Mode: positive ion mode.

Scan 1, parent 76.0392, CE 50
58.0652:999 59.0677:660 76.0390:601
Best ion formula, uncertain: C2H6NO2+. Much of the strong signal is not assigned to this ion. RT = 16.5 min

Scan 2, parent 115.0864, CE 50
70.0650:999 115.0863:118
Ion formula C5H11N2O+; adduct and structure open. RT = 16.5 min.
Assigned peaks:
  115.0863 C5H11N2O+ (precursor)
  70.0650 C4H8N+ (CH3NO lost)
Candidates, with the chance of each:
  Ornithine, NCCCC(N)C(=O)O as [M+H-H2O]+, p=0.30
  prolinamide, NC(=O)C1CCCN1 as [M+H]+, p=0.09
  3-aminopiperidin-2-one, NC1CCCNC1=O as [M+H]+, p=0.04
  CC(O)CC(N)C#N as [M+H]+ (in silico), p=0.03
  none of these, p=0.54

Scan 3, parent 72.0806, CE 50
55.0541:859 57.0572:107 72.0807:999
Ion formula C4H10N+; adduct and structure open. May be an in-source fragment. RT = 16.5 min.
Assigned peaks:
  72.0807 C4H10N+ (precursor)
  55.0541 C4H7+ (NH3 lost)

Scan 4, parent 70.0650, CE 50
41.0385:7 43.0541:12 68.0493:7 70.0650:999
Ion formula C4H8N+; adduct and structure open. RT = 16.5 min.
Assigned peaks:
  70.0650 C4H8N+ (precursor)
  43.0541 C3H7+ (HCN lost)
  41.0385 C3H5+ (CH3N lost)

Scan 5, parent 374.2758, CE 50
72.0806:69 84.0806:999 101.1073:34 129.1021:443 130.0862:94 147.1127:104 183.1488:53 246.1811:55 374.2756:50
[M+H]+ of C17H35N5O4; a weak lead is lysylvalyllysine, CC(C)C(NC(=O)C(N)CCCCN)C(=O)NC(CCCCN)C(=O)O or something close to it. RT = 16.5 min.
Assigned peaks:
  374.2756 C17H36N5O4+ (precursor)
  246.1811 C11H24N3O3+
  183.1488 C10H19N2O+
  147.1127 C6H15N2O2+
  130.0862 C6H12NO2+
  129.1021 C6H13N2O+
  84.0806 C5H10N+
  72.0806 C4H10N+
Candidates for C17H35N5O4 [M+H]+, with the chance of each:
  lysylvalyllysine, CC(C)C(NC(=O)C(N)CCCCN)C(=O)NC(CCCCN)C(=O)O, p=0.52
  none of these, p=0.48

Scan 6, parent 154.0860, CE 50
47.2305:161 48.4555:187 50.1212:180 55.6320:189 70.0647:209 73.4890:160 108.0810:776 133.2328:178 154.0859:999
Ion formula C8H12NO2+; adduct and structure open. A better scan would help confirm this. RT = 16.4 min

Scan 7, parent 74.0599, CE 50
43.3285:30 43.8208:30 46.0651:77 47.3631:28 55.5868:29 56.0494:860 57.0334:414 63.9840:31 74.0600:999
Ion C3H8NO+, likely [M+H]+ of C3H7NO; structure open. RT = 16.5 min.
Assigned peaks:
  74.0600 C3H8NO+ (precursor)
  57.0334 C3H5O+ (NH3 lost)
  56.0494 C3H6N+ (H2O lost)
  46.0651 C2H8N+ (CO lost)
Candidates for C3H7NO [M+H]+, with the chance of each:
  Aminoacetone, CC(=O)CN, p=0.39
  Propanamide, CCC(N)=O, p=0.09
  2-aminoprop-2-en-1-ol, C=C(N)CO, p=0.03
  none of these, p=0.49

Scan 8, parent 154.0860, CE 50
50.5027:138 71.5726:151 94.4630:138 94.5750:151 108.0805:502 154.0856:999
Ion formula C8H12NO2+; adduct and structure open. A better scan would help confirm this. RT = 16.5 min

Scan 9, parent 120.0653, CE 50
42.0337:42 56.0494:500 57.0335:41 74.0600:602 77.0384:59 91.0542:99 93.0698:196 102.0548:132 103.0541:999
Ion formula C4H10NO3+; adduct and structure open. RT = 16.4 min.
Assigned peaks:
  102.0548 C4H8NO2+ (H2O lost)
  74.0600 C3H8NO+ (CH2O2 lost)
  57.0335 C3H5O+ (CH5NO2 lost)
  56.0494 C3H6N+ (CH2O2 + H2O lost)
  42.0337 C2H4N+ (C2H6O3 lost)

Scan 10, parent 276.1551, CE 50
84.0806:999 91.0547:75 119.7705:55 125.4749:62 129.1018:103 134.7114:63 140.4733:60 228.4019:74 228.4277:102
Ion C11H22N3O5+, likely [M+H]+ of C11H21N3O5; structure open. RT = 16.4 min.
Assigned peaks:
  129.1018 C6H13N2O+
  91.0547 C7H7+
  84.0806 C5H10N+
Candidates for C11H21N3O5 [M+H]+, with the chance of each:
  lysylglutamic acid, NCCCCC(N)C(=O)NC(CCC(=O)O)C(=O)O, p=0.15
  gamma-Glutamyllysine, NCCCCC(NC(=O)CCC(N)C(=O)O)C(=O)O, p=0.05
  none of these, p=0.80

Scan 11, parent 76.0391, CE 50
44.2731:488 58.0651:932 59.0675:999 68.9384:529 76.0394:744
Best ion formula, uncertain: C2H6NO2+. Much of the strong signal is not assigned to this ion. RT = 16.4 min

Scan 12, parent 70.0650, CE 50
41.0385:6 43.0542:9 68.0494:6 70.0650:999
Ion formula C4H8N+; adduct and structure open. RT = 16.4 min.
Assigned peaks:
  70.0650 C4H8N+ (precursor)
  43.0542 C3H7+ (HCN lost)
  41.0385 C3H5+ (CH3N lost)

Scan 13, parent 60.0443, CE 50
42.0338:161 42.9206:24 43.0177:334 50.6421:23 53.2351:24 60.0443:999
Ion formula C2H6NO+; adduct and structure open. RT = 16.5 min.
Assigned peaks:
  60.0443 C2H6NO+ (precursor)
  43.0177 C2H3O+ (NH3 lost)
  42.0338 C2H4N+ (H2O lost)
Candidates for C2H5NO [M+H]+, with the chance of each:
  N-Methylformamide, CNC=O, p=0.14
  none of these, p=0.86

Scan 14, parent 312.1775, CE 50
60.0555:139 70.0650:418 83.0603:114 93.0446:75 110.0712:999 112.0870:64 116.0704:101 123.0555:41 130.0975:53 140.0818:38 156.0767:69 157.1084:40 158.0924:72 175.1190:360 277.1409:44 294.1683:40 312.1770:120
[M+H]+ of C12H21N7O3; a weak lead is arginylhistidine, N=C(N)NCCCC(N)C(=O)NC(Cc1cnc[nH]1)C(=O)O or something close to it. RT = 16.4 min.
Assigned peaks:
  312.1770 C12H22N7O3+ (precursor)
  277.1409 C12H17N6O2+ (H2O + NH3 lost)
  175.1190 C6H15N4O2+
  158.0924 C6H12N3O2+
  156.0767 C6H10N3O2+
  130.0975 C5H12N3O+
  123.0555 C6H7N2O+
  116.0704 C5H10NO2+
  112.0870 C5H10N3+
  110.0712 C5H8N3+
  93.0446 C5H5N2+
  83.0603 C4H7N2+
  70.0650 C4H8N+
Candidates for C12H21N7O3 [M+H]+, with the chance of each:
  arginylhistidine, N=C(N)NCCCC(N)C(=O)NC(Cc1cnc[nH]1)C(=O)O, p=0.32
  histidylarginine, NC(N)=NCCCC(NC(=O)C(N)Cc1cnc[nH]1)C(=O)O, p=0.05
  none of these, p=0.63

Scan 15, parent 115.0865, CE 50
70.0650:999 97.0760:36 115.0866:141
Ion formula C5H11N2O+; adduct and structure open. RT = 16.5 min.
Assigned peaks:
  115.0866 C5H11N2O+ (precursor)
  70.0650 C4H8N+ (CH3NO lost)
Candidates, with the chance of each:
  3-aminopiperidin-2-one, NC1CCCNC1=O as [M+H]+, p=0.27
  Ornithine, NCCCC(N)C(=O)O as [M+H-H2O]+, p=0.27
  prolinamide, NC(=O)C1CCCN1 as [M+H]+, p=0.07
  none of these, p=0.39

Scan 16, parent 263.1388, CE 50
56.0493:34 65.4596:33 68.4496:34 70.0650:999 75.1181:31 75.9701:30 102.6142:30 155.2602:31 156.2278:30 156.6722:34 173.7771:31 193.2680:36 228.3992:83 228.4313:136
Ion C14H19N2O3+, likely [M+H]+ of C14H18N2O3; structure open. A better scan would help confirm this. RT = 16.5 min.
Assigned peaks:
  70.0650 C4H8N+

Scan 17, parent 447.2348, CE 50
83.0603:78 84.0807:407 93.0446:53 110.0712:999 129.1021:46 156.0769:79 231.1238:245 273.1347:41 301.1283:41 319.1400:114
Likely NCCCCC(N)C(=O)NC(Cc1cnc[nH]1)C(=O)NC(Cc1ccc(O)cc1)C(=O)O or a close isomer (C21H30N6O5, [M+H]+). RT = 16.5 min.
Assigned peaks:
  319.1400 C15H19N4O4+
  301.1283 C15H17N4O3+
  273.1347 C14H17N4O2+
  231.1238 C12H15N4O+
  156.0769 C6H10N3O2+
  129.1021 C6H13N2O+
  110.0712 C5H8N3+
  93.0446 C5H5N2+
  84.0807 C5H10N+
  83.0603 C4H7N2+
Candidates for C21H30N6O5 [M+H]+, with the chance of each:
  NCCCCC(N)C(=O)NC(Cc1cnc[nH]1)C(=O)NC(Cc1ccc(O)cc1)C(=O)O, p=0.73
  none of these, p=0.27

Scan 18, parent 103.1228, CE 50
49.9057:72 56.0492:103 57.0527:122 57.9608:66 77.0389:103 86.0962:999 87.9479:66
Likely Cadaverine, NCCCCCN (C5H14N2, [M+H]+). Class: Organonitrogen compounds. RT = 16.5 min.
Assigned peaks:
  86.0962 C5H12N+ (NH3 lost)
  56.0492 C3H6N+ (C2H9N lost)
Candidates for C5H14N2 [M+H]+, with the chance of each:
  Cadaverine, NCCCCCN, p=0.83
  none of these, p=0.17

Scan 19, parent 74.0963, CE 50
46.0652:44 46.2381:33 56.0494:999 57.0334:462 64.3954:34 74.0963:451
Best ion formula, uncertain: C4H12N+. The spectrum may be mixed. RT = 16.4 min

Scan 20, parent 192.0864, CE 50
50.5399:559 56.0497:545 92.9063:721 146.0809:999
Ion C7H14NO5+, likely [M+H]+ of C7H13NO5; structure open. RT = 16.5 min.
Assigned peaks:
  146.0809 C6H12NO3+ (CH2O2 lost)
  56.0497 C3H6N+

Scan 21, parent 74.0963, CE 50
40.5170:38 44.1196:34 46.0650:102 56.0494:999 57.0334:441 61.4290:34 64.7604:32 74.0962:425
Best ion formula, uncertain: C4H12N+. The spectrum may be mixed. RT = 16.5 min

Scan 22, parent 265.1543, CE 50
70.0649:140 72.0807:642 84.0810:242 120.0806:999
Likely Valylphenylalanine, CC(C)C(N)C(=O)NC(Cc1ccccc1)C(=O)O or a close isomer (C14H20N2O3, [M+H]+). Class: Carboxylic acids and derivatives. RT = 16.5 min.
Assigned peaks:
  120.0806 C8H10N+
  84.0810 C5H10N+
  72.0807 C4H10N+
  70.0649 C4H8N+
Candidates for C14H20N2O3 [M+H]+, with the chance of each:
  Valylphenylalanine, CC(C)C(N)C(=O)NC(Cc1ccccc1)C(=O)O, p=0.42
  none of these, p=0.58

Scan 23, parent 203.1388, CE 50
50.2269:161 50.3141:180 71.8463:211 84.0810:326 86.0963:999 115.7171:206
Ion formula C9H19N2O3+; adduct and structure open. A better scan would help confirm this. RT = 16.5 min.
Assigned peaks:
  86.0963 C5H12N+
  84.0810 C5H10N+
Candidates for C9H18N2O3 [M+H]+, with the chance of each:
  Leu-ala, CC(C)CC(N)C(=O)NC(C)C(=O)O, p=0.14
  Ala-Ile, CCC(C)C(NC(=O)C(C)N)C(=O)O, p=0.03
  none of these, p=0.83

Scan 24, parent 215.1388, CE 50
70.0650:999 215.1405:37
Likely H-Pro-Val-OH, CC(C)C(NC(=O)C1CCCN1)C(=O)O or a close isomer (C10H18N2O3, [M+H]+). Class: Carboxylic acids and derivatives. RT = 16.5 min.
Assigned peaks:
  215.1405 C10H19N2O3+ (precursor)
  70.0650 C4H8N+
Candidates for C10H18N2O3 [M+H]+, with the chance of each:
  H-Pro-Val-OH, CC(C)C(NC(=O)C1CCCN1)C(=O)O, p=0.78
  none of these, p=0.22

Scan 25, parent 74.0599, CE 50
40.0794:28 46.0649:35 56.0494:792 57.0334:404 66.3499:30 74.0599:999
Ion C3H8NO+, likely [M+H]+ of C3H7NO; structure open. RT = 16.4 min.
Assigned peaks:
  74.0599 C3H8NO+ (precursor)
  57.0334 C3H5O+ (NH3 lost)
  56.0494 C3H6N+ (H2O lost)
  46.0649 C2H8N+ (CO lost)
Candidates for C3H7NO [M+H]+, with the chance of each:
  Aminoacetone, CC(=O)CN, p=0.39
  Propanamide, CCC(N)=O, p=0.09
  2-aminoprop-2-en-1-ol, C=C(N)CO, p=0.03
  none of these, p=0.49

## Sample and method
Mass spectrometer: Thermo Orbitrap Exploris 240
Run type: pooled QC
Run details: material: Bacterial cells
Data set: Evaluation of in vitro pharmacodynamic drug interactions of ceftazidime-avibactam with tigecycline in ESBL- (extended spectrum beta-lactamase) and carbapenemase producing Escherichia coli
